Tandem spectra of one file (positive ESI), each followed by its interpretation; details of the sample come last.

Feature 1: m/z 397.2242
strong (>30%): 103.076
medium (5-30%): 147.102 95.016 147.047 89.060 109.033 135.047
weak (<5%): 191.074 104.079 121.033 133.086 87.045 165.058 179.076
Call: Ion formula probably C22H29N4O3+. Another ion of the same compound would help confirm this. (p = 0.50). Retention time: 2.8 min.
Annotated peaks: 147.102 C7H15O3+; 103.076 C5H11O2+

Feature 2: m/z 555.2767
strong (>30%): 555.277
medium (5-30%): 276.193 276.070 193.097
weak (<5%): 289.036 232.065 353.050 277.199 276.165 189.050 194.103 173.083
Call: Tentatively COCCOCCOCCOCCOCCOCCOCCOCCOCCOCCOCCO (C23H48O12, [M+K]+). Class: Organooxygen compounds. Another ion of the same compound would help confirm this. (p = 0.62). Retention time: 2.9 min.
Annotated peaks: 555.277 C23H48KO12+ (precursor); 232.065 C15H13K+•

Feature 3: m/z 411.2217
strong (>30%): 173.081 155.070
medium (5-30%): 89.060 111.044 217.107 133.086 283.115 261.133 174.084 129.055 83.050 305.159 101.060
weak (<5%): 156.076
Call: [M+H]+ of C18H34O10; a weak lead is O=C(O)CCCCC(=O)OCCOCCOCCOCCOCCOCCO or something close to it. (p = 0.51). Retention time: 2.8 min.
Annotated peaks: 305.159 C14H25O7+; 261.133 C12H21O6+; 217.107 C10H17O5+; 129.055 C6H9O3+; 111.044 C6H7O2+; 101.060 C5H9O2+; 89.060 C4H9O2+; 83.050 C5H7O+
Candidates for C18H34O10 [M+H]+, with the chance of each: O=C(O)CCCCC(=O)OCCOCCOCCOCCOCCOCCO, p=0.37; bis[2-[2-(2-hydroxyethoxy)ethoxy]ethyl] hexanedioate, O=C(CCCCC(=O)OCCOCCOCCO)OCCOCCOCCO, p=0.14; something else, p=0.49

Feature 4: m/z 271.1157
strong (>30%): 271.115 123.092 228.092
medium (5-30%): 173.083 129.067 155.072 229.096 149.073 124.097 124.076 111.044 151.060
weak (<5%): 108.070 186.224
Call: The ion is C11H20NaO6+. Another ion of the same compound would help confirm this. Retention time: 2.8 min.

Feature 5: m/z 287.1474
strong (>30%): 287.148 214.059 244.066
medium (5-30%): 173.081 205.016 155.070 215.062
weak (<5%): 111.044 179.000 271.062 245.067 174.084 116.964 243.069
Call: Ion formula probably C13H20N4NaO2+. Another ion of the same compound would help confirm this. (p = 0.72). Retention time: 2.8 min.
Annotated peaks: 287.148 C13H20N4NaO2+ (precursor); 214.059 C9H9N3NaO2+ (loss of C4H11N); 111.044 C6H7O2+

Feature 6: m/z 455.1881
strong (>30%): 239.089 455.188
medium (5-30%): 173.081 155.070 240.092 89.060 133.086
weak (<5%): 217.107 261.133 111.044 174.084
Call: Ion formula probably C20H32NaO10+. (p = 0.66). Retention time: 2.9 min.
Annotated peaks: 455.188 C20H32NaO10+ (precursor); 239.089 C10H16NaO5+; 111.044 C6H7O2+; 89.060 C4H9O2+

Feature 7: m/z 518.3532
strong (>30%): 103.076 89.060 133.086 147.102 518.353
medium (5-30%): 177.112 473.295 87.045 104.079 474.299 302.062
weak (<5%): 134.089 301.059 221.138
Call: Neutral losses: C2H7N to 473.295. Fragments with one fitting formula: 89.060 C4H9O2+, 87.045 C4H7O2+. Candidate ion formulas, none certain: C27H52NO6S+ 0.13. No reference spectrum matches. Retention time: 2.8 min.

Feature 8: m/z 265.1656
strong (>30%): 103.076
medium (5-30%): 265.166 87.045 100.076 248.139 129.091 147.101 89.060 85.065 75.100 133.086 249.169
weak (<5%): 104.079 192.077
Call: Ion formula probably C13H21N4O2+. A better scan would help confirm this. (p = 0.71). Retention time: 2.9 min.
Annotated peaks: 265.166 C13H21N4O2+ (precursor); 248.139 C13H18N3O2+ (loss of NH3); 129.091 C7H13O2+; 103.076 C5H11O2+; 100.076 C5H10NO+; 87.045 C4H7O2+; 85.065 C5H9O+

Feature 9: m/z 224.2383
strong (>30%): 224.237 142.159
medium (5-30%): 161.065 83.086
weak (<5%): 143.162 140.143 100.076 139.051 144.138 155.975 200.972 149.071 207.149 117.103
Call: C15H30N+; most likely C15H29N as [M+H]+. No structure assigned. Class: Organonitrogen compounds. (p = 0.79). Retention time: 2.8 min.
Annotated peaks: 224.237 C15H30N+ (precursor); 142.159 C9H20N+ (loss of C6H10); 140.143 C9H18N+ (loss of C6H12); 83.086 C6H11+

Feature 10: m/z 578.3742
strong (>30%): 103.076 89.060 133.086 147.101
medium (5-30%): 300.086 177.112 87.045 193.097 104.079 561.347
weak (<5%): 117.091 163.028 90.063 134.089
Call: Likely COCCOCCOCCOCCOCCOCCOCCOCCOCCOCCOCCOCCO (C25H52O13, [M+NH4]+). Class: Organooxygen compounds. (p = 0.70). Retention time: 2.9 min.
Annotated peaks: 561.347 C25H53O13+ (loss of NH3); 177.112 C8H17O4+; 147.101 C7H15O3+ (piece *CCOCCOCCOC); 117.091 C6H13O2+; 103.076 C5H11O2+ (piece *CCOCCOC); 89.060 C4H9O2+; 87.045 C4H7O2+
Candidates for C25H52O13 [M+NH4]+, with the chance of each: COCCOCCOCCOCCOCCOCCOCCOCCOCCOCCOCCOCCO, p=0.70; something else, p=0.30

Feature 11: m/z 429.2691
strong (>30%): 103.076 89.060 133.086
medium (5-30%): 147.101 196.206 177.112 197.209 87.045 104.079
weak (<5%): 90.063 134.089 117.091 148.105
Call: Likely nonaethylene glycol monomethyl ether, COCCOCCOCCOCCOCCOCCOCCOCCOCCO (C19H40O10, [M+H]+). Class: Organooxygen compounds. (p = 0.76). Retention time: 2.7 min.
Annotated peaks: 177.112 C8H17O4+; 147.101 C7H15O3+ (piece *CCOCCOCCOC); 103.076 C5H11O2+ (piece *CCOCCOC); 89.060 C4H9O2+; 87.045 C4H7O2+
Candidates for C19H40O10 [M+H]+, with the chance of each: nonaethylene glycol monomethyl ether, COCCOCCOCCOCCOCCOCCOCCOCCOCCO, p=0.76; something else, p=0.24

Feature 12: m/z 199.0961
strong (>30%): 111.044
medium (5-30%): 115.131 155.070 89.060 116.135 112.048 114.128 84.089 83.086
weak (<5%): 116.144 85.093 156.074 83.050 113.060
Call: Ion formula probably C10H15O4+. (p = 0.69). Retention time: 2.7 min.
Annotated peaks: 111.044 C6H7O2+ (loss of C4H8O2); 89.060 C4H9O2+; 83.086 C6H11+

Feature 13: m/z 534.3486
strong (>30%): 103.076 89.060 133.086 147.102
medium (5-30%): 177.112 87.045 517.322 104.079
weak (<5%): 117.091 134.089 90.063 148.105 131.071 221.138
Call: Likely COCCOCCOCCOCCOCCOCCOCCOCCOCCOCCOCCO (C23H48O12, [M+NH4]+). Class: Organooxygen compounds. (p = 0.77). Retention time: 2.9 min.
Annotated peaks: 517.322 C23H49O12+ (loss of NH3); 177.112 C8H17O4+; 147.102 C7H15O3+ (piece *CCOCCOCCOC); 117.091 C6H13O2+; 103.076 C5H11O2+ (piece *CCOCCOC); 89.060 C4H9O2+; 87.045 C4H7O2+
Candidates for C23H48O12 [M+NH4]+, with the chance of each: COCCOCCOCCOCCOCCOCCOCCOCCOCCOCCOCCO, p=0.77; something else, p=0.23

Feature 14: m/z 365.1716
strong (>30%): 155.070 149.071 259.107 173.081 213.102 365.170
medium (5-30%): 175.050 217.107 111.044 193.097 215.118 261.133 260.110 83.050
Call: C18H25N2O6+; most likely C18H24N2O6 as [M+H]+. No structure assigned. (p = 0.88). Retention time: 2.7 min.
Annotated peaks: 365.170 C18H25N2O6+ (precursor); 261.133 C12H21O6+; 259.107 C14H15N2O3+; 217.107 C10H17O5+; 215.118 C13H15N2O+; 213.102 C13H13N2O+; 193.097 C10H13N2O2+; 175.050 C9H7N2O2+; 149.071 C8H9N2O+; 111.044 C6H7O2+; 83.050 C5H7O+

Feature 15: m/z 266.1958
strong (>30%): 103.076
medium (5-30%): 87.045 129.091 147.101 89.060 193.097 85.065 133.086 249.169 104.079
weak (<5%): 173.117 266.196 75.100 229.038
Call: Ion formula probably C12H28NO5+. (p = 0.55). Retention time: 2.9 min.
Annotated peaks: 266.196 C12H28NO5+ (precursor); 249.169 C12H25O5+ (loss of NH3); 147.101 C7H15O3+; 129.091 C7H13O2+; 103.076 C5H11O2+; 89.060 C4H9O2+; 87.045 C4H7O2+; 85.065 C5H9O+
Candidates for C12H24O5 [M+NH4]+, with the chance of each: 3-[2-[2-[2-(2-methoxyethoxy)ethoxy]ethoxy]ethoxy]prop-1-ene, C=CCOCCOCCOCCOCCOC, p=0.28; something else, p=0.72

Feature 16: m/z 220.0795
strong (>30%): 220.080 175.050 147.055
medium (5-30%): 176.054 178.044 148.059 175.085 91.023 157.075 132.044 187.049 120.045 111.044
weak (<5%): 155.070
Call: The ion is C11H11N2O3+. What was isolated is the M+1 isotope of that ion. (p = 0.95). Retention time: 2.9 min.

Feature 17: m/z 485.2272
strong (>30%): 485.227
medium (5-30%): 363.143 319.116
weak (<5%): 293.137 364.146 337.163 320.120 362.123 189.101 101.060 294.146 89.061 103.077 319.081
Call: C25H30N6NaO3+; most likely C25H30N6O3 as [M+Na]+. No structure assigned. (p = 0.78). Retention time: 2.9 min.
Annotated peaks: 485.227 C25H30N6NaO3+ (precursor); 363.143 C18H20N4NaO3+; 362.123 C17H17N5NaO3+; 337.163 C17H22N4NaO2+; 319.116 C16H16N4NaO2+; 189.101 C9H14N2NaO+; 101.060 C5H9O2+

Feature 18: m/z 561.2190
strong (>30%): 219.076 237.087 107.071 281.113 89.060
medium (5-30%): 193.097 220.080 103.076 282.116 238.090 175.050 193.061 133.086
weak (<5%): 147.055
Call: Fragments with one fitting formula: 107.071 C4H11O3+, 89.060 C4H9O2+. Formula: undetermined. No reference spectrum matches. Retention time: 2.9 min.

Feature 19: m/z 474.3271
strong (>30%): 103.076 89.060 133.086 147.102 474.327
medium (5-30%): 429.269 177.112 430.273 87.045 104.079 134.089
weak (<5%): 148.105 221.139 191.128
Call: C21H48NO10+; most likely C21H44O10 as [M+NH4]+. No structure assigned. Class: Organooxygen compounds. A better scan would help confirm this. (p = 0.89). Retention time: 2.7 min.
Annotated peaks: 474.327 C21H48NO10+ (precursor); 429.269 C19H41O10+ (loss of C2H7N); 177.112 C8H17O4+; 147.102 C7H15O3+; 103.076 C5H11O2+; 89.060 C4H9O2+; 87.045 C4H7O2+

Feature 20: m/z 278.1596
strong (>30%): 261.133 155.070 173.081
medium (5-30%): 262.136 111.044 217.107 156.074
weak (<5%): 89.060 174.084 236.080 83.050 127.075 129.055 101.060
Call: Tentatively 1,4,7,10-tetraoxacyclohexadecane-11,16-dione, O=C1CCCCC(=O)OCCOCCOCCO1 (C12H20O6, [M+NH4]+). (p = 0.61). Retention time: 2.8 min.
Annotated peaks: 261.133 C12H21O6+ (loss of NH3); 217.107 C10H17O5+ (loss of C2H7NO); 111.044 C6H7O2+; 89.060 C4H9O2+
Candidates for C12H20O6 [M+NH4]+, with the chance of each: 1,4,7,10-tetraoxacyclohexadecane-11,16-dione, O=C1CCCCC(=O)OCCOCCOCCO1, p=0.61; something else, p=0.39

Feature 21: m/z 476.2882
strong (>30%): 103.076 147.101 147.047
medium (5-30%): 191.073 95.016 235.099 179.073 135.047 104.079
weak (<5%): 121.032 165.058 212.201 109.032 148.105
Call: Ion formula probably C20H46NO9S+. (p = 0.69). Retention time: 2.9 min.
Annotated peaks: 235.099 C10H19O4S+; 191.073 C8H15O3S+; 147.101 C7H15O3+; 147.047 C6H11O2S+; 135.047 C5H11O2S+; 121.032 C4H9O2S+; 103.076 C5H11O2+; 95.016 C2H7O2S+

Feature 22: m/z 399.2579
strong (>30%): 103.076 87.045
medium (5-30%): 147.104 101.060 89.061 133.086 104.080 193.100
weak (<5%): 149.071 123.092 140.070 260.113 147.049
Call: Tentatively COCCOCCOCCOCCOCCOCCOCCOCCOC (C18H38O9, [M+H]+). (p = 0.55). Retention time: 2.9 min.
Annotated peaks: 103.076 C5H11O2+; 101.060 C5H9O2+; 89.061 C4H9O2+; 87.045 C4H7O2+
Candidates for C18H38O9 [M+H]+, with the chance of each: COCCOCCOCCOCCOCCOCCOCCOCCOC, p=0.55; something else, p=0.45

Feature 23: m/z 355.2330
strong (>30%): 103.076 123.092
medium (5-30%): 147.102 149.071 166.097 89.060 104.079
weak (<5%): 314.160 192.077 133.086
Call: Tentatively COCCOCCOCCOCCOCCOCCOCCOC (C16H34O8, [M+H]+). (p = 0.67). Retention time: 2.8 min.
Annotated peaks: 147.102 C7H15O3+; 103.076 C5H11O2+; 89.060 C4H9O2+
Candidates for C16H34O8 [M+H]+, with the chance of each: COCCOCCOCCOCCOCCOCCOCCOC, p=0.67; something else, p=0.33

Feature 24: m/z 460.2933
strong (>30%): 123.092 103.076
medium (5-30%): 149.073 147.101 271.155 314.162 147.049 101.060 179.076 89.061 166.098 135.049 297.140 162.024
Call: Fragments with one fitting formula: 123.092 C7H11N2+, 89.061 C4H9O2+. Formula: undetermined. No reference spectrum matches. Retention time: 2.9 min.

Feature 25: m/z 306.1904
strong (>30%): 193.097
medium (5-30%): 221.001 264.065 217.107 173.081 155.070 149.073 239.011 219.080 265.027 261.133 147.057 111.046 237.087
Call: Ion formula probably C14H28NO6+. A better scan would help confirm this. Some main peaks are unassigned, so the spectrum may be mixed. Retention time: 2.9 min.

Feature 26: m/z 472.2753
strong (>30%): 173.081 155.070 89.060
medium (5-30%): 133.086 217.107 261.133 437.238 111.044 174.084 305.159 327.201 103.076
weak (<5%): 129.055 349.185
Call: [M+NH4]+ of C20H38O11; a weak lead is O=C(O)CCCCC(=O)OCCOCCOCCOCCOCCOCCOCCO or something close to it. (p = 0.51). Retention time: 2.9 min.
Annotated peaks: 437.238 C20H37O10+ (loss of H2O + NH3); 327.201 C14H31O8+; 217.107 C10H17O5+; 129.055 C6H9O3+; 111.044 C6H7O2+; 103.076 C5H11O2+; 89.060 C4H9O2+
Candidates for C20H38O11 [M+NH4]+, with the chance of each: O=C(O)CCCCC(=O)OCCOCCOCCOCCOCCOCCOCCO, p=0.42; something else, p=0.58

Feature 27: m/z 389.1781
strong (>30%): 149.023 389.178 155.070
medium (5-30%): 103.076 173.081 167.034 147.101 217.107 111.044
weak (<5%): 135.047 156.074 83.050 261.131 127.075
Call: Candidate ion formulas, none certain: C22H29O4S+ 0.63. Under C22H29O4S+: assigned ions: 217.107 C14H17S+, 167.034 C8H7O4+, 149.023 C8H5O3+, 147.101 C7H15O3+, 111.044 C6H7O2+, 103.076 C5H11O2+. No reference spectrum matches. Retention time: 2.7 min.

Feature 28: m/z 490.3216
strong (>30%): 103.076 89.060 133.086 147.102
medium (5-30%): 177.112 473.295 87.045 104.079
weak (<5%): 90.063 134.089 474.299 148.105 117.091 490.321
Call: Likely COCCOCCOCCOCCOCCOCCOCCOCCOCCOCCO (C21H44O11, [M+NH4]+). Class: Organooxygen compounds. (p = 0.75). Retention time: 2.9 min.
Annotated peaks: 490.321 C21H48NO11+ (precursor); 473.295 C21H45O11+ (loss of NH3); 177.112 C8H17O4+; 147.102 C7H15O3+ (piece *CCOCCOCCOC); 103.076 C5H11O2+ (piece *CCOCCOC); 89.060 C4H9O2+; 87.045 C4H7O2+
Candidates for C21H44O11 [M+NH4]+, with the chance of each: COCCOCCOCCOCCOCCOCCOCCOCCOCCOCCO, p=0.75; something else, p=0.25

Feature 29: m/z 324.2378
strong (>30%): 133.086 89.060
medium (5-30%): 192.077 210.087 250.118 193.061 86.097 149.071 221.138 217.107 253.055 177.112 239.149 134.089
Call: Ion formula probably C15H34NO6+. Another ion of the same compound would help confirm this. (p = 0.85). Retention time: 2.9 min.
Annotated peaks: 239.149 C10H23O6+ (loss of C5H11N); 221.138 C10H21O5+; 177.112 C8H17O4+; 89.060 C4H9O2+; 86.097 C5H12N+

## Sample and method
Organism or sample type: Homo sapiens
MS platform: Q Exactive
Preparation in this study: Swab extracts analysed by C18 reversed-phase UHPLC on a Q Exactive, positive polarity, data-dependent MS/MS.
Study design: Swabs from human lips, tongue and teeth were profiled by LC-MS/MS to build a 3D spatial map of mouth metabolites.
Material: mouth swab
Method: C18 RP-UHPLC, Q Exactive, positive mode
Dataset: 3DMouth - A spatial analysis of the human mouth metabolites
